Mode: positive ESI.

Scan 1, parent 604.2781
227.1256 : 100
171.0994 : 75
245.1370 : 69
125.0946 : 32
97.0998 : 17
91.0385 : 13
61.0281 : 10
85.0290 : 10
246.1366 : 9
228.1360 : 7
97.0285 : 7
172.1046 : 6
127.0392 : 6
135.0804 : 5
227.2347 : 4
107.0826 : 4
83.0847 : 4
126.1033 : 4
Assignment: Likely formula C24H42O16 ([M+NH4]+, ion C24H46NO16+). This scan alone may not settle the call. Retention time: 3.2 min.
Fragment ions: 61.0281 C2H5O2+ | 85.0290 C4H5O2+ | 91.0385 C3H7O3+ | 97.0285 C5H5O2+ | 97.0998 C7H13+ | 125.0946 C8H13O+ | 127.0392 C6H7O3+ | 135.0804 C9H11O+ | 171.0994 C9H15O3+ | 227.1256 C12H19O4+ | 227.2347 C15H31O+ | 228.1360 C15H18NO+ | 245.1370 C12H21O5+

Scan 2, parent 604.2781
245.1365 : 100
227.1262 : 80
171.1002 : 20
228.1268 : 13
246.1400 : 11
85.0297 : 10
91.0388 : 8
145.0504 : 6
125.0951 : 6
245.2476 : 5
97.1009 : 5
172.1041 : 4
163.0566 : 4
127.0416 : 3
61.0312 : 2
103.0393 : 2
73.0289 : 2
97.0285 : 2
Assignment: Likely formula C24H42O16 ([M+NH4]+, ion C24H46NO16+). This scan alone may not settle the call. Retention time: 3.2 min.
Fragment ions: 91.0388 C3H7O3+ | 97.1009 C7H13+ | 125.0951 C8H13O+ | 171.1002 C9H15O3+ | 227.1262 C12H19O4+ | 245.1365 C12H21O5+ | 245.2476 C15H33O2+

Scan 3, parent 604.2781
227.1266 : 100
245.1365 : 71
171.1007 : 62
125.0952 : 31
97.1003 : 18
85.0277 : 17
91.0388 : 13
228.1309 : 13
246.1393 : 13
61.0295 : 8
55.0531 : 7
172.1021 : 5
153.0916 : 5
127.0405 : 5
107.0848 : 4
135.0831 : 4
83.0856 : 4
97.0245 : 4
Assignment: Likely formula C24H42O16 ([M+NH4]+, ion C24H46NO16+). This scan alone may not settle the call. Retention time: 3.2 min.
Fragment ions: 55.0531 C4H7+ | 85.0277 C4H5O2+ | 91.0388 C3H7O3+ | 97.1003 C7H13+ | 107.0848 C8H11+ | 125.0952 C8H13O+ | 171.1007 C9H15O3+ | 227.1266 C12H19O4+ | 245.1365 C12H21O5+

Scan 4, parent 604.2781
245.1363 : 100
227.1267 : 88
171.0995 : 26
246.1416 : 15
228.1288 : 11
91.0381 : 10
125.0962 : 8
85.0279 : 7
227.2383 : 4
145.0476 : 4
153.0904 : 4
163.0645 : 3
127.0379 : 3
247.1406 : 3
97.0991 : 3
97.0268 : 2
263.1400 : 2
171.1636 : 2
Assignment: Likely formula C24H42O16 ([M+NH4]+, ion C24H46NO16+). This scan alone may not settle the call. Retention time: 3.3 min.
Fragment ions: 85.0279 C4H5O2+ | 91.0381 C3H7O3+ | 125.0962 C8H13O+ | 145.0476 C6H9O4+ | 171.0995 C9H15O3+ | 227.1267 C12H19O4+ | 245.1363 C12H21O5+

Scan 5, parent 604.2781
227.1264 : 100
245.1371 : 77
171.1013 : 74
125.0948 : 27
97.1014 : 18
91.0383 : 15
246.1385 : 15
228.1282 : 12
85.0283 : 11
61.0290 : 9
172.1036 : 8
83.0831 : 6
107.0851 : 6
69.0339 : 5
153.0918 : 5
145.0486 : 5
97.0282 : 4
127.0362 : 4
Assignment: Likely formula C24H42O16 ([M+NH4]+, ion C24H46NO16+). This scan alone may not settle the call. Retention time: 3.3 min.
Fragment ions: 61.0290 C2H5O2+ | 69.0339 C4H5O+ | 85.0283 C4H5O2+ | 91.0383 C3H7O3+ | 97.1014 C7H13+ | 107.0851 C8H11+ | 125.0948 C8H13O+ | 145.0486 C6H9O4+ | 171.1013 C9H15O3+ | 227.1264 C12H19O4+ | 245.1371 C12H21O5+

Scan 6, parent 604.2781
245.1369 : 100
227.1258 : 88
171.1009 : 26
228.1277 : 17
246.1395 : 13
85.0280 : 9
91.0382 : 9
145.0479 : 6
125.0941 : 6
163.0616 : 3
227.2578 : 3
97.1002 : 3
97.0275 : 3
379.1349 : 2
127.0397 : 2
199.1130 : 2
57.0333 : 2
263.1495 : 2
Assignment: Likely formula C24H42O16 ([M+NH4]+, ion C24H46NO16+). This scan alone may not settle the call. Retention time: 3.3 min.
Fragment ions: 85.0280 C4H5O2+ | 91.0382 C3H7O3+ | 145.0479 C6H9O4+ | 171.1009 C9H15O3+ | 227.1258 C12H19O4+ | 245.1369 C12H21O5+

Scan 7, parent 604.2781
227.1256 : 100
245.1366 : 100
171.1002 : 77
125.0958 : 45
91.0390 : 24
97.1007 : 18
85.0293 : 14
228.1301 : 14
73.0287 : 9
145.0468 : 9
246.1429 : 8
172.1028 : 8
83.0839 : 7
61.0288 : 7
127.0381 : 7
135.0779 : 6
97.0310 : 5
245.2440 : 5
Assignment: Likely formula C24H42O16 ([M+NH4]+, ion C24H46NO16+). This scan alone may not settle the call. Retention time: 3.3 min.
Fragment ions: 61.0288 C2H5O2+ | 73.0287 C3H5O2+ | 83.0839 C6H11+ | 91.0390 C3H7O3+ | 97.1007 C7H13+ | 125.0958 C8H13O+ | 127.0381 C6H7O3+ | 171.1002 C9H15O3+ | 227.1256 C12H19O4+ | 245.1366 C12H21O5+

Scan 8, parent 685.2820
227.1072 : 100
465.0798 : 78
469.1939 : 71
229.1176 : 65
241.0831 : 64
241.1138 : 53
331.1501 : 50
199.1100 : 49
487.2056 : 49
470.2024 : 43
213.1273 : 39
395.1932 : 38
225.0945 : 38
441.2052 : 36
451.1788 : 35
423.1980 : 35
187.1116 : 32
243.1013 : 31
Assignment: No confident match or formula. Retention time: 6.0 min.

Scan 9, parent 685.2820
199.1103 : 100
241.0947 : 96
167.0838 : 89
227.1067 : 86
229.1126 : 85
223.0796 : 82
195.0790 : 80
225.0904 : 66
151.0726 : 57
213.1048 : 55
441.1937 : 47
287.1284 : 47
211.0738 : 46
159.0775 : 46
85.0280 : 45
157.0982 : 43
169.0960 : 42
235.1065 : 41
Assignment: Fragments with one fitting formula: 85.0280 C4H5O2+. Retention time: 6.0 min.

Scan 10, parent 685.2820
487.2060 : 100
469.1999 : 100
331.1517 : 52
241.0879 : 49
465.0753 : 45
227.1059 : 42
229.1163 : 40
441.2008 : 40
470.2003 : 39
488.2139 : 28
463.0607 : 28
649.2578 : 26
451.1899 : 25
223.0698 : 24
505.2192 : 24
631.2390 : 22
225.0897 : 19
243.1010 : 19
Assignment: Losses from the precursor: 2 H2O to 649.2578, C6H12O6 to 505.2192. Retention time: 6.1 min.

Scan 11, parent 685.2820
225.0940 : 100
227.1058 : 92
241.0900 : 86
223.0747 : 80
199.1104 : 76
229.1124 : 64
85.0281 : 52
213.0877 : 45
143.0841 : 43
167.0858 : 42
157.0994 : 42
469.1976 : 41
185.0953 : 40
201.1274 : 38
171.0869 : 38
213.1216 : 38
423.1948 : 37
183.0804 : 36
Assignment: Fragments with one fitting formula: 85.0281 C4H5O2+. Retention time: 6.1 min.

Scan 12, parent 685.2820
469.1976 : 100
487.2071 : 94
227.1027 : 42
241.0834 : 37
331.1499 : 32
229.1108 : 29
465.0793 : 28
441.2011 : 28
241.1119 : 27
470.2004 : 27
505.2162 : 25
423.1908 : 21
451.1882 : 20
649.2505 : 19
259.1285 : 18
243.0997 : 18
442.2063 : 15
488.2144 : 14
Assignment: Losses from the precursor: C6H12O6 to 505.2162. Retention time: 6.1 min.

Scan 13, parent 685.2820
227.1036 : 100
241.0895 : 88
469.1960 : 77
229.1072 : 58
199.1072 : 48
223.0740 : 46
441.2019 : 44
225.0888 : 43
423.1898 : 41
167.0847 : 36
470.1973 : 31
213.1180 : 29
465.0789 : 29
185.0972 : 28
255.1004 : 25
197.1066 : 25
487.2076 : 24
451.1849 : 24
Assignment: No confident match or formula. Retention time: 6.1 min.

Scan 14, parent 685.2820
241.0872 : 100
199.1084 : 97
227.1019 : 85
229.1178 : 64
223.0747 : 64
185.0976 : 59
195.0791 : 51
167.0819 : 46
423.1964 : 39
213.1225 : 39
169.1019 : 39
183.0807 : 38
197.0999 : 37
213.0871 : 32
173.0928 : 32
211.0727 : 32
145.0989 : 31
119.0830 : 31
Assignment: Candidate ion formulas, none certain: C31H50NaO13S+, score 0.14. Retention time: 6.1 min.

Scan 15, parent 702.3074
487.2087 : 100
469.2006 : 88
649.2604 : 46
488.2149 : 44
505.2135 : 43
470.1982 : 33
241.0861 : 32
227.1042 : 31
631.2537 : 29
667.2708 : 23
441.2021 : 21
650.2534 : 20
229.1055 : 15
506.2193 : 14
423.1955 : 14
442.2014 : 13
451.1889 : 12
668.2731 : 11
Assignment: Best ion formula, uncertain: C36H48NO13+. Retention time: 6.1 min.
Fragment ions: 227.1042 C15H15O2+ | 229.1055 C11H17O5+ | 241.0861 C15H13O3+ | 470.1982 C22H32NO10+ | 505.2135 C22H35NO12+• | 631.2537 C36H39O10+ (H9NO3 lost) | 649.2604 C36H41O11+ (2 H2O + NH3 lost) | 650.2534 C35H40NO11+ (CH8O2 lost) | 667.2708 C36H43O12+ (H2O + NH3 lost)

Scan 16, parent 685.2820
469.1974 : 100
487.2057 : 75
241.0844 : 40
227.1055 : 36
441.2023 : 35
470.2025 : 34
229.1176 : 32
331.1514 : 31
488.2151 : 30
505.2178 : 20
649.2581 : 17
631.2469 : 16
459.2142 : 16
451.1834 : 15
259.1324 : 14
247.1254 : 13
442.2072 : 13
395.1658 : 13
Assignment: Losses from the precursor: 2 H2O to 649.2581, 3 H2O to 631.2469, C6H12O6 to 505.2178. Retention time: 6.2 min.

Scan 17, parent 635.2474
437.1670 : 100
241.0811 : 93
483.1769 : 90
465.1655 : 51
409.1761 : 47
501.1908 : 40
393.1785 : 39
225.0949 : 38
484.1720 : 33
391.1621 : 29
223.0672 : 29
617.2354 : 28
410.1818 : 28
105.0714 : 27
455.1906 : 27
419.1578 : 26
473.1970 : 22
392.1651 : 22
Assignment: Candidate ion formulas, none certain: C36H35N4O7+, score 0.17. Losses from the precursor: H2O to 617.2354, C6H10O5 to 473.1970. Retention time: 6.8 min.

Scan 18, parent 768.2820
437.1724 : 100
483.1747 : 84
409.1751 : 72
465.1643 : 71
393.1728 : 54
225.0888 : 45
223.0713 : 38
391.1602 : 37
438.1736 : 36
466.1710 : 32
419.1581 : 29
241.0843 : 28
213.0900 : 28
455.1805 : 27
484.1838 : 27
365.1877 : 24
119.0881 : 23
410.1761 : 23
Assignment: Best ion formula, uncertain: C39H46NO15+. This scan alone may not settle the call. Retention time: 7.1 min.
Fragment ions: 213.0900 C14H13O2+ | 241.0843 C15H13O3+ | 365.1877 C27H25O+ | 393.1728 C17H29O10+ | 409.1751 C28H25O3+ | 437.1724 C29H25O4+ | 455.1805 C29H27O5+ | 465.1643 C30H25O5+ | 483.1747 C30H27O6+ | 484.1838 C30H28O6+•

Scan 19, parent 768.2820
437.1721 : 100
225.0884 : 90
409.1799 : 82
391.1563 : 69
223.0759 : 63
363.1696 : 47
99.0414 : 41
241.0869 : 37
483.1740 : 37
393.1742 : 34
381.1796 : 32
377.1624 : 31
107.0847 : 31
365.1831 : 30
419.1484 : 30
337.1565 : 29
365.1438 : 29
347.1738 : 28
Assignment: Best ion formula, uncertain: C39H46NO15+. Retention time: 7.1 min.
Fragment ions: 107.0847 C8H11+ | 223.0759 C15H11O2+ | 241.0869 C18H11N+• | 337.1565 C25H21O+ | 365.1438 C15H25O10+ | 365.1831 C19H27NO6+• | 377.1624 C13H29O12+ | 391.1563 C17H27O10+ | 393.1742 C17H29O10+ | 409.1799 C28H25O3+ | 419.1484 C25H23O6+ | 437.1721 C29H25O4+ | 483.1740 C30H27O6+

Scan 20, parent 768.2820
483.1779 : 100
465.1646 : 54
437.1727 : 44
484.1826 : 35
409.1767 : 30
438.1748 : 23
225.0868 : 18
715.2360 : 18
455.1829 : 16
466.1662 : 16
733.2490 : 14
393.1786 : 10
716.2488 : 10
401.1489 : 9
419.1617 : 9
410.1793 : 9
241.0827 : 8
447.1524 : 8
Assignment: Best ion formula, uncertain: C39H46NO15+. This scan alone may not settle the call. Retention time: 7.1 min.
Fragment ions: 393.1786 C20H27NO7+• | 401.1489 C29H21O2+ | 409.1767 C28H25O3+ | 419.1617 C29H23O3+ | 437.1727 C29H25O4+ | 438.1748 C21H28NO9+ | 455.1829 C29H27O5+ | 465.1646 C30H25O5+ | 483.1779 C30H27O6+ | 715.2360 C39H39O13+ (2 H2O + NH3 lost) | 716.2488 C35H42NO15+ (C4H4 lost) | 733.2490 C39H41O14+ (H2O + NH3 lost)

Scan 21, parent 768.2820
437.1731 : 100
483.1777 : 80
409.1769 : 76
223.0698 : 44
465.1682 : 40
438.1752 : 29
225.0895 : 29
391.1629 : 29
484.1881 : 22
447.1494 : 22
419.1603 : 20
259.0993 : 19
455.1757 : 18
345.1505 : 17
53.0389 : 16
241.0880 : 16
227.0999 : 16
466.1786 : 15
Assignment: Best ion formula, uncertain: C39H46NO15+. This scan alone may not settle the call. Retention time: 7.1 min.
Fragment ions: 53.0389 C4H5+ | 241.0880 C18H11N+• | 259.0993 C8H19O9+ | 345.1505 C16H25O8+ | 391.1629 C20H25NO7+• | 409.1769 C28H25O3+ | 419.1603 C29H23O3+ | 437.1731 C29H25O4+ | 447.1494 C19H27O12+ | 455.1757 C18H31O13+ | 465.1682 C30H25O5+ | 483.1777 C30H27O6+

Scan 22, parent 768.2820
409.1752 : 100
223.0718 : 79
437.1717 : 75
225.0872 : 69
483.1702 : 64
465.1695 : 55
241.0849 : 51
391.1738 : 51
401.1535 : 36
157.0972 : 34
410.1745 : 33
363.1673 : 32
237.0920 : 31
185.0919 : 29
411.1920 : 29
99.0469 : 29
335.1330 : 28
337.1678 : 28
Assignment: Best ion formula, uncertain: C39H46NO15+. Retention time: 7.1 min.
Fragment ions: 241.0849 C15H13O3+ | 335.1330 C14H23O9+ | 337.1678 C21H23NO3+• | 363.1673 C19H25NO6+• | 391.1738 C21H27O7+ | 401.1535 C29H21O2+ | 409.1752 C28H25O3+ | 410.1745 C27H24NO3+ | 411.1920 C28H27O3+ | 437.1717 C29H25O4+ | 465.1695 C30H25O5+ | 483.1702 C19H31O14+

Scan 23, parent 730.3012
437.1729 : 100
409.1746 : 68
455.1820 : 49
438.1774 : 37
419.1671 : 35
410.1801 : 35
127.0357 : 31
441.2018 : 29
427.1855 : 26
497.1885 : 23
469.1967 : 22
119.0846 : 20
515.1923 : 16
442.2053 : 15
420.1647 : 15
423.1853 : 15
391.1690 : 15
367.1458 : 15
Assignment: Fragments with one fitting formula: 119.0846 C9H11+. Retention time: 7.7 min.

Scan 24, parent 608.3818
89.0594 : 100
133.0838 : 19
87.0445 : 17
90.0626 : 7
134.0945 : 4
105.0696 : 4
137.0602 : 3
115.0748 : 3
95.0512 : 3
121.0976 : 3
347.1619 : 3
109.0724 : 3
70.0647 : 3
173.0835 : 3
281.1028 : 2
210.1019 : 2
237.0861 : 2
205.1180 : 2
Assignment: [M+NH4]+ of C26H54O14, probably HO-PEG13-OH, OCCOCCOCCOCCOCCOCCOCCOCCOCCOCCOCCOCCOCCO. Retention time: 7.8 min.
Fragment ions: 87.0445 C4H7O2+ | 89.0594 C4H9O2+ from *CCOCCO
Chance of each structure for C26H54O14 [M+NH4]+: HO-PEG13-OH, OCCOCCOCCOCCOCCOCCOCCOCCOCCOCCOCCOCCOCCO, p=0.90 | something else, p=0.10

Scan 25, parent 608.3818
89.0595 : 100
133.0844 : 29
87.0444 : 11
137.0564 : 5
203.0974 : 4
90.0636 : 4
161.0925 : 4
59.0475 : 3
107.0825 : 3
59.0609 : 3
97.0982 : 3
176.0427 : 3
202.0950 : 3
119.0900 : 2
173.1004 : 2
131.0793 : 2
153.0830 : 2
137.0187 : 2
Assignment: [M+NH4]+ of C26H54O14, probably HO-PEG13-OH, OCCOCCOCCOCCOCCOCCOCCOCCOCCOCCOCCOCCOCCO. This scan alone may not settle the call. Retention time: 7.8 min.
Fragment ions: 87.0444 C4H7O2+ | 89.0595 C4H9O2+ from *CCOCCO | 133.0844 C6H13O3+ from *CCOCCOCCO
Chance of each structure for C26H54O14 [M+NH4]+: HO-PEG13-OH, OCCOCCOCCOCCOCCOCCOCCOCCOCCOCCOCCOCCOCCO, p=0.80 | something else, p=0.20

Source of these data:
Species: Sarcandra hainanensis
Mass spectrometer: 6520B Q-TOF LC/MS
Material: plant extract
Data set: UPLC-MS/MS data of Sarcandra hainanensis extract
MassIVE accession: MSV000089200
